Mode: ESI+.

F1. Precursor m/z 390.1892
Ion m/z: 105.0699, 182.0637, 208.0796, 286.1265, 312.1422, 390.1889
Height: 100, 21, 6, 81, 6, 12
assignment: C8H9+, C9H12NOS+, C11H14NOS+ (loss of C14H14), C17H20NOS+ (loss of C8H8), C19H22NOS+ (loss of C6H6), C25H28NOS+ (precursor)
Interpretation: Best ion formula, uncertain: C25H28NOS+. Confidence 0.61. RT 7.1 min.

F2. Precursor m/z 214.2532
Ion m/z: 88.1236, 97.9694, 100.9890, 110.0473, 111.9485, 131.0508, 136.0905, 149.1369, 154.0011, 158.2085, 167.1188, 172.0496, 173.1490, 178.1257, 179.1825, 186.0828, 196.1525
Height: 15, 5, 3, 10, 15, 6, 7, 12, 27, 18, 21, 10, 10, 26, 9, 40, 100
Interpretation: Ion formula C14H32N+; adduct and structure open. Some main peaks are unassigned, so the spectrum may be mixed. RT 7.0 min.

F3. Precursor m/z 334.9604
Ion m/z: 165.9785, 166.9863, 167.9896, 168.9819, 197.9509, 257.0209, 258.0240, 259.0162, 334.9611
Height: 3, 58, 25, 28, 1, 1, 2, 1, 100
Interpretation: Likely inorganic or metal-containing ion. Confidence 0.80. RT 7.2 min.

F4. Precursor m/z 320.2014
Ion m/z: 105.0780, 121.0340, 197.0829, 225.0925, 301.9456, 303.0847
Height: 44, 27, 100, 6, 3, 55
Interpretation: Best ion formula, uncertain: C22H26NO+. A better scan would help confirm this. Some main peaks are unassigned, so the spectrum may be mixed. RT 7.1 min.

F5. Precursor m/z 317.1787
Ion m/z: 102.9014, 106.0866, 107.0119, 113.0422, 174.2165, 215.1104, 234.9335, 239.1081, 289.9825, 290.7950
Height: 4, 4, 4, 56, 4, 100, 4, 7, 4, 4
assignment: -, -, -, C6H9S+, -, C11H19O2S+ (loss of C5H10O2), -, -, -, -
Interpretation: C16H29O4S+; most likely C16H28O4S as [M+H]+. No structure assigned. Confidence 0.72. RT 7.2 min.

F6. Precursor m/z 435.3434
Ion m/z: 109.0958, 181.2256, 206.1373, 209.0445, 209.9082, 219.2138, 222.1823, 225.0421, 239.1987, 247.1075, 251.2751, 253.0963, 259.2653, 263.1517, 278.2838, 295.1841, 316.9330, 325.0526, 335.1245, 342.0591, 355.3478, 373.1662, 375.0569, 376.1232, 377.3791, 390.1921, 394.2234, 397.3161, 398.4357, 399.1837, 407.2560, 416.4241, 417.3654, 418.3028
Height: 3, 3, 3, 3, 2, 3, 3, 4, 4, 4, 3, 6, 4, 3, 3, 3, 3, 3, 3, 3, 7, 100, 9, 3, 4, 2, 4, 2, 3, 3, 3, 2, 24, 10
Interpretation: Ion formula C22H47N2O6+; adduct and structure open. This ion alone may not settle the call. Some main peaks are unassigned, so the spectrum may be mixed. RT 6.9 min.

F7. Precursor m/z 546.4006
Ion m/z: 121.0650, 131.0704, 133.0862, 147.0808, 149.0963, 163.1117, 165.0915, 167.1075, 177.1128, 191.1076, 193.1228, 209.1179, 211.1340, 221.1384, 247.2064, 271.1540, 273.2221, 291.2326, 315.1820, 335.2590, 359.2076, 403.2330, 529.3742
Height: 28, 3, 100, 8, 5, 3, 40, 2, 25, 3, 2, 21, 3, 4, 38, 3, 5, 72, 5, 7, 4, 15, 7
assignment: C8H9O+, -, -, C10H11O+, C10H13O+, -, C10H13O2+, -, -, -, -, C12H17O3+, -, -, C17H27O+, -, C19H29O+, C19H31O2+, C16H27O6+, -, -, C20H35O8+ (loss of C9H21N), C29H53O8+ (loss of NH3)
Interpretation: Tentatively CCCCCCCCCc1ccc(OCCOCCOCCOCCOCCOCCOCCO)cc1 or a related isomer (C29H52O8, [M+NH4]+). Confidence 0.51. RT 6.7 min.
Possible structures for C29H52O8 [M+NH4]+ (probability): CCCCCCCCCc1ccc(OCCOCCOCCOCCOCCOCCOCCO)cc1 (21%) | CCCCCCC(C)(C)c1ccc(OCCOCCOCCOCCOCCOCCOCCO)cc1 (17%) | none of these (62%)

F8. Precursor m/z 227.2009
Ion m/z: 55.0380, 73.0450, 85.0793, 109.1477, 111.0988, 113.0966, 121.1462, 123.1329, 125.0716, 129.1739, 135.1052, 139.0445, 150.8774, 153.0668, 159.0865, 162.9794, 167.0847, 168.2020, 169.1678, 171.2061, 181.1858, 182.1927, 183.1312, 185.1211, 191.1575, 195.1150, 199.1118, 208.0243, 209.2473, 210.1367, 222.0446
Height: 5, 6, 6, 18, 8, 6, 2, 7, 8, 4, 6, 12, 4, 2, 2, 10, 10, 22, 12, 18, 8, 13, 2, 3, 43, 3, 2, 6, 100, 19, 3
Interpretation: Best ion formula, uncertain: C14H27O2+. A better scan would help confirm this. Some main peaks are unassigned, so the spectrum may be mixed. RT 6.8 min.

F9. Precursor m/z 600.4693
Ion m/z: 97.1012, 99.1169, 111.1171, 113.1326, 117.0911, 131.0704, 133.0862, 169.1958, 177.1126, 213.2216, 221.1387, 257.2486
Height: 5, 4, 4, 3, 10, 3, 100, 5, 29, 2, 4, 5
assignment: C7H13+, C7H15+, C8H15+, -, C6H13O2+, -, C6H13O3+, C12H25+, C8H17O4+, -, C10H21O5+, C16H33O2+
Interpretation: [M+NH4]+ of C30H62O10; probably Polidocanol, CCCCCCCCCCCCOCCOCCOCCOCCOCCOCCOCCOCCOCCO or a near isomer. Class: Organooxygen compounds. Confidence 0.76. RT 7.2 min.
Possible structures for C30H62O10 [M+NH4]+ (probability): Polidocanol, CCCCCCCCCCCCOCCOCCOCCOCCOCCOCCOCCOCCOCCO (76%) | none of these (24%)

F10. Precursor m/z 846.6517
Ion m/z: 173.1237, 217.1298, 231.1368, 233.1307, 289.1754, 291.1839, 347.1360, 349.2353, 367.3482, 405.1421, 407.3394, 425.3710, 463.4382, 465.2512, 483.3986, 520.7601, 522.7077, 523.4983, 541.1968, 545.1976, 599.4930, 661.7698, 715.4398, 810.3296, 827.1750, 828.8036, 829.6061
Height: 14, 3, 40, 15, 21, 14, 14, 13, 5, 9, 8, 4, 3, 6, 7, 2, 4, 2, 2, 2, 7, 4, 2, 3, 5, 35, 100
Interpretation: Best ion formula, uncertain: C43H92NO14+. A better scan would help confirm this. RT 7.3 min.

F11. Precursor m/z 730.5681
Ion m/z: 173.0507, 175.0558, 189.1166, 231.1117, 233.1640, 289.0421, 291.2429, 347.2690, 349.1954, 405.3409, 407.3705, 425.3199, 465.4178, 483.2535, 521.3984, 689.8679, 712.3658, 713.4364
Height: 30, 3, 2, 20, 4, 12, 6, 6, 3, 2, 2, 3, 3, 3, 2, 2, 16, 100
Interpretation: Best ion formula, uncertain: C37H80NO12+. A better scan would help confirm this. Some main peaks are unassigned, so the spectrum may be mixed. RT 6.9 min.

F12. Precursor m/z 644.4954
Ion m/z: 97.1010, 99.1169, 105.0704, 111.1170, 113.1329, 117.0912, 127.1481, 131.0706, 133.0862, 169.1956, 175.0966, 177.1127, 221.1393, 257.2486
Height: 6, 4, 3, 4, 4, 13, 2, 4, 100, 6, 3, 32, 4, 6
assignment: C7H13+, -, -, -, -, C6H13O2+, -, C6H11O3+, C6H13O3+, C12H25+, -, C8H17O4+, C10H21O5+, C16H33O2+
Interpretation: Tentatively CCCCCCCCCCCCOCCOCCOCCOCCOCCOCCOCCOCCOCCOCCO or a related isomer (C32H66O11, [M+NH4]+). Confidence 0.70. RT 7.1 min.
Possible structures for C32H66O11 [M+NH4]+ (probability): CCCCCCCCCCCCOCCOCCOCCOCCOCCOCCOCCOCCOCCOCCO (70%) | none of these (30%)

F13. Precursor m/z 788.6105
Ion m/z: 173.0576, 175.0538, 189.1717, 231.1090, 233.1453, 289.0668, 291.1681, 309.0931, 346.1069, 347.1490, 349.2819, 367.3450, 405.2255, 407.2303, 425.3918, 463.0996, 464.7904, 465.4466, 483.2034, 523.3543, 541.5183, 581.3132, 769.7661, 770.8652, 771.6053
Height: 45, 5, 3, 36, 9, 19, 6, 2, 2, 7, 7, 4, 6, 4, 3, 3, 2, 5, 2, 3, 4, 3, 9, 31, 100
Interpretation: Best ion formula, uncertain: C40H86NO13+. A better scan would help confirm this. RT 7.1 min.

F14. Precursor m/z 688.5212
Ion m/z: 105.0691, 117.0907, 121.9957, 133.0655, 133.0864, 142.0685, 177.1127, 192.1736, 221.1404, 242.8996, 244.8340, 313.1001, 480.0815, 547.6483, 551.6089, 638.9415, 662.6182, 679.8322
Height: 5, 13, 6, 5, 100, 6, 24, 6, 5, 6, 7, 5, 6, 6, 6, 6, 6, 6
assignment: C8H9+, C6H13O2+, -, C9H9O+, C6H13O3+, -, C8H17O4+, -, -, -, -, -, -, -, -, -, -, -
Interpretation: Tentatively CCCCCCCOCCOCCOCCOCCOCCOCCOCCOCCOCCOCCOCCOCCCCC or a related isomer (C34H70O12, [M+NH4]+). A better scan would help confirm this. Confidence 0.52. RT 7.1 min.
Possible structures for C34H70O12 [M+NH4]+ (probability): CCCCCCCCCCCCOCCOCCOCCOCCOCCOCCOCCOCCOCCOCCOCCO (30%) | CCCCCCCCCOCCOCCOCCOCCOCCOCCOCCOCCOCCOCCOCCOCCC (12%) | CCCCCCCOCCOCCOCCOCCOCCOCCOCCOCCOCCOCCOCCOCCCCC (3%) | CCCCCCCCOCCOCCOCCOCCOCCOCCOCCOCCOCCOCCOCCOCCCC (3%) | none of these (52%)

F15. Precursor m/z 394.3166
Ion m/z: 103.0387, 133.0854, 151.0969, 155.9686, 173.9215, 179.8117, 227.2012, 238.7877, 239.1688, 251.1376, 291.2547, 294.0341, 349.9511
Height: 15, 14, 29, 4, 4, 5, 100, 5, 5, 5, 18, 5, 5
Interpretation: Ion formula C20H44NO6+; adduct and structure open. RT 6.8 min.

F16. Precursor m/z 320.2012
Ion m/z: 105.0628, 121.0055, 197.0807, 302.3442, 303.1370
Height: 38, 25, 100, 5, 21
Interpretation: Best ion formula, uncertain: C22H26NO+. A better scan would help confirm this. Some main peaks are unassigned, so the spectrum may be mixed. RT 6.8 min.

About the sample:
Sample origin: Homo sapiens
MS platform: LTQ Orbitrap Velos
Preparation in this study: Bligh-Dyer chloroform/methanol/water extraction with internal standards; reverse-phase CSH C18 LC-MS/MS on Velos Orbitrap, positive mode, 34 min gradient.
This injection: strain: HEK293T-ACE2; treatment: SARS-CoV-2 infection (USA-WA1/2020); material: cells
Project: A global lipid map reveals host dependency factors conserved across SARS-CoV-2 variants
